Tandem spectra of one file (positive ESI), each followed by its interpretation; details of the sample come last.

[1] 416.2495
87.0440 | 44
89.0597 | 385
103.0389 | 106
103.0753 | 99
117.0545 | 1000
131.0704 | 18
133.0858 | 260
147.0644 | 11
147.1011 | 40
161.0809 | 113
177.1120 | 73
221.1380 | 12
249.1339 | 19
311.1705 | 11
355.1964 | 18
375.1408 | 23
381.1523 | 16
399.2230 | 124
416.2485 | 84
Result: Mass differences fit NH3 to 399.2230. Tentatively COC(=O)COCCOCCOCCOCCOCCOCCOCCO (C17H34O10, [M+NH4]+). Likely class: Carboxylic acids and derivatives. RT 4.3 min.
Structure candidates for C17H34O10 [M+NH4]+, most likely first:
  COC(=O)COCCOCCOCCOCCOCCOCCOCCO (0.69)
  O=C(O)CCOCCOCCOCCOCCOCCOCCOCCO (0.04)
  not listed (0.27)

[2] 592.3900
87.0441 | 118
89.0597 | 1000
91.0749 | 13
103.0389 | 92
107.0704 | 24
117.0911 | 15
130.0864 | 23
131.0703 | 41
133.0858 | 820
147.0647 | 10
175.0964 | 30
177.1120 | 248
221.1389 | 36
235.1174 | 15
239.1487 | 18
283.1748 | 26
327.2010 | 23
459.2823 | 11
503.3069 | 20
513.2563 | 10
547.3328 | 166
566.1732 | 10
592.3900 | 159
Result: Mass differences fit C2H7N to 547.3328. C26H58NO13+; most likely C26H54O13 as [M+NH4]+. No structure assigned. Likely class: Organooxygen compounds. RT 4.4 min.
Structure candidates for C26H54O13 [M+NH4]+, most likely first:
  CCOCCOCCOCCOCCOCCOCCOCCOCCOCCOCCOCCOCCO (0.43)
  OCCOCCOCCOCCOCCOCCCCOCCOCCOCCOCCOCCOCCO (0.05)
  not listed (0.52)

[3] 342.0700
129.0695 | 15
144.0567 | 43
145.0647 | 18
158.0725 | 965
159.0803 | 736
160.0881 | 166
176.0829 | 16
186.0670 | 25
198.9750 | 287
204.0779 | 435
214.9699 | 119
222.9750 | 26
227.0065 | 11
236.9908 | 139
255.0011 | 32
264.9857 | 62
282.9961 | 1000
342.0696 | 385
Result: Mass differences fit C3H9N to 282.9961. Tentative composition C15H21BrNO3+. RT 4.5 min.

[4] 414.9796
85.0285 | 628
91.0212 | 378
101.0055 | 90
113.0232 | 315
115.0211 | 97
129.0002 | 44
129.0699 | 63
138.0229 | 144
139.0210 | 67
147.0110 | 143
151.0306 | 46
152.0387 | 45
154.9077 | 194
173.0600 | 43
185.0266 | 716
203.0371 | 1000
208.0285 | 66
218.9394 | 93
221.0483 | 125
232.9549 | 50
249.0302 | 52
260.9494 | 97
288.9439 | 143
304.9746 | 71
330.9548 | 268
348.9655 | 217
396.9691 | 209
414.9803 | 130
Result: Mass differences fit H2O to 396.9691. Low-mass fragments fit 129.0699 C10H9+, 113.0232 C5H5O3+, 85.0285 C4H5O2+. No confident formula. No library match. RT 4.5 min.

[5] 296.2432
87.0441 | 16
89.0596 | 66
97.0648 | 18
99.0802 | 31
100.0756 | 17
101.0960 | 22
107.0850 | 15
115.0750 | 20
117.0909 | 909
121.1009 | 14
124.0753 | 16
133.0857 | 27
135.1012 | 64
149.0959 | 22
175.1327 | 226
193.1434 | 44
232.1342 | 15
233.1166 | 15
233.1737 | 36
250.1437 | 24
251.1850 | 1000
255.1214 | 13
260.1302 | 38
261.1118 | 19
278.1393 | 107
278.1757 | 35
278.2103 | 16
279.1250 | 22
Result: Mass differences fit C2H7N to 251.1850. Tentatively CCOCC(C)OCC(C)OCC(C)OCC(C)O (C14H30O5, [M+NH4]+). Likely class: Organooxygen compounds. RT 4.6 min.
Structure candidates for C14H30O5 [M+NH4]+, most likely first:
  CCOCC(C)OCC(C)OCC(C)OCC(C)O (0.61)
  2-[2-[2-(2-ethoxypropoxy)propoxy]propoxy]propan-1-ol, CCOC(C)COC(C)COC(C)COC(C)CO (0.06)
  not listed (0.33)

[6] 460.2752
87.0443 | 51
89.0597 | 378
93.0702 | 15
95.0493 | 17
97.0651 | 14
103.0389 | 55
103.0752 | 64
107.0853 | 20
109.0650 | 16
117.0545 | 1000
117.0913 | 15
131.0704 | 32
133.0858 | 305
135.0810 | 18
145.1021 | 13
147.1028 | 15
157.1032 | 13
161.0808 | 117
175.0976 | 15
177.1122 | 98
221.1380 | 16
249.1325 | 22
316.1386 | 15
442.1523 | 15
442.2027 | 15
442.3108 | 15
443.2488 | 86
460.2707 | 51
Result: Likely COC(=O)COCCOCCOCCOCCOCCOCCOCCOCCO (C19H38O11, [M+NH4]+). Likely class: Carboxylic acids and derivatives. RT 4.6 min.
Structure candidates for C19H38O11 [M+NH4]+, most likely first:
  COC(=O)COCCOCCOCCOCCOCCOCCOCCOCCO (0.73)
  O=C(O)CCOCCOCCOCCOCCOCCOCCOCCOCCO (0.05)
  not listed (0.22)

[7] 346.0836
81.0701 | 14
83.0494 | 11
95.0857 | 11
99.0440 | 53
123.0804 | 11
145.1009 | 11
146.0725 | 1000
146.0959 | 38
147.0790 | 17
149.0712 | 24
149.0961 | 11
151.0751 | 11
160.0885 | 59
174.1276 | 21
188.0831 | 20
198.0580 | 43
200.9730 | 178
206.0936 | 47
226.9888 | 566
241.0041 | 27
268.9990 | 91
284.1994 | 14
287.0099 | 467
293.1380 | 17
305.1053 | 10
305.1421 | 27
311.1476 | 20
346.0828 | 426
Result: Mass differences fit C3H9N to 287.0099. Low-mass fragments fit 99.0440 C5H7O2+. No confident formula. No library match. RT 4.6 min.

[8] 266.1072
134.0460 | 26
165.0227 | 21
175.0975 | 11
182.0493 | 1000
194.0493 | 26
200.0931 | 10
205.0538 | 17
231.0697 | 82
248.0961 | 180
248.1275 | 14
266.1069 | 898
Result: Mass differences fit H2O to 248.0961. Fragments: 248.0961 C11H14N5S+, 231.0697 C11H11N4S+, 182.0493 C6H8N5S+. Likely CSc1nc(NCC=C(C)CO)c2[nH]cnc2n1 (C11H15N5OS, [M+H]+). Likely class: Imidazopyrimidines. RT 4.7 min.
Structure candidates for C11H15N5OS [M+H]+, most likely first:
  CSc1nc(NCC=C(C)CO)c2[nH]cnc2n1 (0.80)
  not listed (0.20)

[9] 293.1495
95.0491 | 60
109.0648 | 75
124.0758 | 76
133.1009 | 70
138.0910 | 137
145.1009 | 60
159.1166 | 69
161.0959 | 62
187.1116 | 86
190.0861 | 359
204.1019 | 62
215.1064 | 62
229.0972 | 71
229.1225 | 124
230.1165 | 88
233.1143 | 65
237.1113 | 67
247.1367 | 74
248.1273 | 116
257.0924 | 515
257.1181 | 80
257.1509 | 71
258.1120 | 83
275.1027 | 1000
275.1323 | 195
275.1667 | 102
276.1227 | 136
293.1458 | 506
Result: Mass differences fit NH3 to 276.1227, CH3NO to 248.1273. Low-mass fragments fit 159.1166 C12H15+, 145.1009 C11H13+, 138.0910 C8H12NO+, 133.1009 C10H13+, 124.0758 C7H10NO+, 109.0648 C7H9O+, 95.0491 C6H7O+. No confident formula. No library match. RT 4.7 min.

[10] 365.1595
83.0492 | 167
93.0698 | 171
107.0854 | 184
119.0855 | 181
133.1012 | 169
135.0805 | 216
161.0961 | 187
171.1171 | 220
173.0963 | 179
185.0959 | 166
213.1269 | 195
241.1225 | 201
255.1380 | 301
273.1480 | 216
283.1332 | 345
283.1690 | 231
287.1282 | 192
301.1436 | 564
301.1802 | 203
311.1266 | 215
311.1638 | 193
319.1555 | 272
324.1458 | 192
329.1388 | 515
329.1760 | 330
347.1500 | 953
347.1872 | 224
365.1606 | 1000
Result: Mass differences fit 2 H2O to 329.1388, 3 H2O to 311.1266, CH2O2 + H2O to 301.1436, C6H12O6 to 185.0959. C19H25O7+; most likely C19H24O7 as [M+H]+. No structure assigned. RT 4.7 min.

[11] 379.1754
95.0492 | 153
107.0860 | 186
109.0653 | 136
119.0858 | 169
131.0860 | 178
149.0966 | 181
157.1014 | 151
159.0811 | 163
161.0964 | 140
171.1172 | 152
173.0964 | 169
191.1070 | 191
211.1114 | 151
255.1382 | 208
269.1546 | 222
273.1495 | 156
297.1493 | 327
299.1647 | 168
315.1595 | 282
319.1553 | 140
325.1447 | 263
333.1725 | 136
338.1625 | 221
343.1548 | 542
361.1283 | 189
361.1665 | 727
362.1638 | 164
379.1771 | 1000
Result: Mass differences fit 2 H2O to 343.1548, C2H4O2 to 319.1553, CH2O2 + H2O to 315.1595. Main product ions: 343.1548 C20H23O5+, 297.1493 C19H21O3+. C20H27O7+; most likely C20H26O7 as [M+H]+. No structure assigned. RT 4.8 min.

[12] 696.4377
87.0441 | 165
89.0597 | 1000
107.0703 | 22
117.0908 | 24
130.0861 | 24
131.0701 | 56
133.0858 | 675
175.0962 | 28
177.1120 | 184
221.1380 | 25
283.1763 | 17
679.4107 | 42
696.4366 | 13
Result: Assigned ions: 679.4107 C30H63O16+, 177.1120 C8H17O4+, 133.0858 C6H13O3+, 131.0701 C6H11O3+, 89.0597 C4H9O2+, 87.0441 C4H7O2+. Likely HO-PEG15-OH, OCCOCCOCCOCCOCCOCCOCCOCCOCCOCCOCCOCCOCCOCCOCCO (C30H62O16, [M+NH4]+). Likely class: Organooxygen compounds. RT 4.9 min.
Structure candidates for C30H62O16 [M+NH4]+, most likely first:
  HO-PEG15-OH, OCCOCCOCCOCCOCCOCCOCCOCCOCCOCCOCCOCCOCCOCCOCCO (0.89)
  not listed (0.11)

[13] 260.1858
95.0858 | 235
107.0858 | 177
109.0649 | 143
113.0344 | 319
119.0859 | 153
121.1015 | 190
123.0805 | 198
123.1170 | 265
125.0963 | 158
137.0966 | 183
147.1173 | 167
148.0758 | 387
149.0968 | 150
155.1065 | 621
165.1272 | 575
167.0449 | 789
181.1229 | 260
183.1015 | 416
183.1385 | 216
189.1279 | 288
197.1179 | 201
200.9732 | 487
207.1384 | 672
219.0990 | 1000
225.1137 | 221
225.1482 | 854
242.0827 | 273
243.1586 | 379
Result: Mass differences fit NH3 to 243.1586, H2O + NH3 to 225.1482. Tentative composition C13H26NO4+. RT 4.9 min.

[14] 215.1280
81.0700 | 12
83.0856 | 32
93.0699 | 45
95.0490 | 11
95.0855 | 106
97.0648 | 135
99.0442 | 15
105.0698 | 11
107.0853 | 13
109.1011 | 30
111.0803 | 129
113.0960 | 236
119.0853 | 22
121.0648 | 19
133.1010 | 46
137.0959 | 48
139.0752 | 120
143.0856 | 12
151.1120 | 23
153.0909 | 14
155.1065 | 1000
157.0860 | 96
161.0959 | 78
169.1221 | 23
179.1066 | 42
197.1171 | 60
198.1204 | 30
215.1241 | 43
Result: Mass differences fit C2H4O2 to 155.1065. Fragment formulas: 155.1065 C9H15O2+, 139.0752 C8H11O2+, 113.0960 C7H13O+, 111.0803 C7H11O+, 97.0648 C6H9O+, 95.0855 C7H11+. Tentatively 8,10-dioxoundecanoic acid, CC(=O)CC(=O)CCCCCCC(=O)O (C11H18O4, [M+H]+). Likely class: Keto acids and derivatives. RT 4.9 min.
Structure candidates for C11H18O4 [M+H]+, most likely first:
  8,10-dioxoundecanoic acid, CC(=O)CC(=O)CCCCCCC(=O)O (0.60)
  6,8-dioxononyl acetate, CC(=O)CC(=O)CCCCCOC(C)=O (0.03)
  not listed (0.37)

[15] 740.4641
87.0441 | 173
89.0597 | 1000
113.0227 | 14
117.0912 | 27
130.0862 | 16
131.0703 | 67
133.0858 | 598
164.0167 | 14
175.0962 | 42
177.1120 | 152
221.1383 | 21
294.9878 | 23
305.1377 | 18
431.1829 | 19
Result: Likely HO-PEG16-OH, OCCOCCOCCOCCOCCOCCOCCOCCOCCOCCOCCOCCOCCOCCOCCOCCO (C32H66O17, [M+NH4]+). Likely class: Organooxygen compounds. RT 5.0 min.
Structure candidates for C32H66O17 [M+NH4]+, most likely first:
  HO-PEG16-OH, OCCOCCOCCOCCOCCOCCOCCOCCOCCOCCOCCOCCOCCOCCOCCOCCO (0.83)
  not listed (0.17)

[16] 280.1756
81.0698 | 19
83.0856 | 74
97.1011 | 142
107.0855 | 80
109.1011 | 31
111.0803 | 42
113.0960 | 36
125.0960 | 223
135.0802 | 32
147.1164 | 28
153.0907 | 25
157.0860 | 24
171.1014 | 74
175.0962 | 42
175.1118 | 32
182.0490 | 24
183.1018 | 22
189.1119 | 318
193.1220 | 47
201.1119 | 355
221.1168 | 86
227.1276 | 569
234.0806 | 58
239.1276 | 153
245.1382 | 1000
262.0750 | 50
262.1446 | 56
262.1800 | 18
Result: Mass differences fit H2O + NH3 to 245.1382, C3H9NO2 to 189.1119. Tentatively the lipid MG 9:1;O2 (C12H22O6, [M+NH4]+). RT 5.0 min.

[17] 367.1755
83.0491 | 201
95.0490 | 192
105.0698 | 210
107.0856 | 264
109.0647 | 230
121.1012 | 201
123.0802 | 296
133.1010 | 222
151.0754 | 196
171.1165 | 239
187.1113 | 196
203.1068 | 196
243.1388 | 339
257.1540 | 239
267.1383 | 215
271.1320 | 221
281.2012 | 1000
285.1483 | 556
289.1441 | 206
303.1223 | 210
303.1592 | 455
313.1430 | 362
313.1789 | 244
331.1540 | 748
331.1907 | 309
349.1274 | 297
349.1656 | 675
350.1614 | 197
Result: Mass differences fit H2O to 349.1656, 2 H2O to 331.1540, 3 H2O to 313.1430, CH2O2 + H2O to 303.1592. C19H27O7+; most likely C19H26O7 as [M+H]+. No structure assigned. RT 5.1 min.

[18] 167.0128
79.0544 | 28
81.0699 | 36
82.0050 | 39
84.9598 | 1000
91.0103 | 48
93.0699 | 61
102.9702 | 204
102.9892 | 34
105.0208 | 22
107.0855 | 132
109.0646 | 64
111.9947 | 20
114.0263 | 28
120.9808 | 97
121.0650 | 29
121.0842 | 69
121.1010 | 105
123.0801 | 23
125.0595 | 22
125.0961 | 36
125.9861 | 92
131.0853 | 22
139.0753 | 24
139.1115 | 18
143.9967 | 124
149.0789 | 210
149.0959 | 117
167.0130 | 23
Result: Likely inorganic or metal-containing ion. This scan alone may not settle the call. RT 5.2 min.

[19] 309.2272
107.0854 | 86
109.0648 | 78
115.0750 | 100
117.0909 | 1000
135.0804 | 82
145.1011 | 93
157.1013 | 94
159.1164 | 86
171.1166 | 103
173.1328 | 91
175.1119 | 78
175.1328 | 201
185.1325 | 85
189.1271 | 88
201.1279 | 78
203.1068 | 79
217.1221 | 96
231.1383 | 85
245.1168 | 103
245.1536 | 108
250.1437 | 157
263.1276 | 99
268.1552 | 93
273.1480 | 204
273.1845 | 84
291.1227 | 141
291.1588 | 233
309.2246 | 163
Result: Tentative composition C15H33O6+. RT 5.4 min.
Structure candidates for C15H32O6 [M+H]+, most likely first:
  PPG (5), CC(O)COC(C)COC(C)COC(C)COC(C)CO (0.14)
  not listed (0.86)

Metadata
Source given for the study: environmental samples
Acquired on: Q Exactive
Preparation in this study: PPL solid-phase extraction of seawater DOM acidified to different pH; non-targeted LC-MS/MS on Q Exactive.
Sample metadata: extract: PPL solid-phase extraction at pH 4; material: seawater dissolved organic matter; setting: coastal pier, seawater; treatment: sample pH 4 before extraction
Data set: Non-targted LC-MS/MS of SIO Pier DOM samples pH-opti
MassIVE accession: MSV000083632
